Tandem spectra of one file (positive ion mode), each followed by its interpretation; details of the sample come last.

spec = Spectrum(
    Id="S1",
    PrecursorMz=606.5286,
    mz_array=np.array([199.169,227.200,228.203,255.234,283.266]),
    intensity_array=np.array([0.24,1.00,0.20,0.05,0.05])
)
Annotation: Ranked ion formulas (unconfirmed): C34H72NO7+ 0.31; C41H68NO2+ 0.13. RT 12.6 min.

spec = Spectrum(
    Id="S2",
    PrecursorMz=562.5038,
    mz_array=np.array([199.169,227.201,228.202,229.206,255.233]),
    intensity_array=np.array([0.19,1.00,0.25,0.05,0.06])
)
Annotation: [M+NH4]+ of C32H64O6; probably 2-[2-[2-(2-dodecoxyethoxy)ethoxy]ethoxy]ethyl dodecanoate, CCCCCCCCCCCCOCCOCCOCCOCCOC(=O)CCCCCCCCCCC or a near isomer. RT 12.7 min.
Ranked candidates for C32H64O6 [M+NH4]+: 2-[2-[2-(2-dodecoxyethoxy)ethoxy]ethoxy]ethyl dodecanoate, CCCCCCCCCCCCOCCOCCOCCOCCOC(=O)CCCCCCCCCCC 0.79; other 0.21
Assigned peaks: 255.233 C16H31O2+; 227.201 C14H27O2+; 199.169 C12H23O2+

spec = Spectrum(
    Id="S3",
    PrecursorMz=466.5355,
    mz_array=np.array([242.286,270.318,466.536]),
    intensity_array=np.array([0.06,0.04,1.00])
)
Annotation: The ion is C32H68N+. Likely class: Organonitrogen compounds. A better scan would help confirm this. RT 11.4 min.
Assigned peaks: 466.536 precursor; 270.318 C18H40N+ (loss of C14H28); 242.286 C16H36N+

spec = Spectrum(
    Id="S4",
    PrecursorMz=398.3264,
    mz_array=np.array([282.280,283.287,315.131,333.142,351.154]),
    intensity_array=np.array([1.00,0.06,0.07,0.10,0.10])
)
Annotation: Ranked ion formulas (unconfirmed): C23H44NO4+ 0.19. RT 7.3 min.

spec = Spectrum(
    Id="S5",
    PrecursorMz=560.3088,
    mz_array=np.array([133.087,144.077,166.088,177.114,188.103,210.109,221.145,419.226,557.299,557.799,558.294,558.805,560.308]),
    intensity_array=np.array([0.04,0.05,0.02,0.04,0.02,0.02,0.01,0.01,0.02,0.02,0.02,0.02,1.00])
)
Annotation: Ranked ion formulas (unconfirmed): C27H46NO11+ 0.12. RT 4.4 min.

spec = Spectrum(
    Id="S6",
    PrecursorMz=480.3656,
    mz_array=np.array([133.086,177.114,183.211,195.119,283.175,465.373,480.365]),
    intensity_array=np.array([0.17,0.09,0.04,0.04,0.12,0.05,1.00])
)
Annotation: Ranked ion formulas (unconfirmed): C28H50NO5+ 0.22. RT 9.0 min.

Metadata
Source given for the study: Homo sapiens
Acquired on: maXis
Health: no asthma
Material: child mattress dust
Title: Mattress Dust
Keywords: asthma
Repository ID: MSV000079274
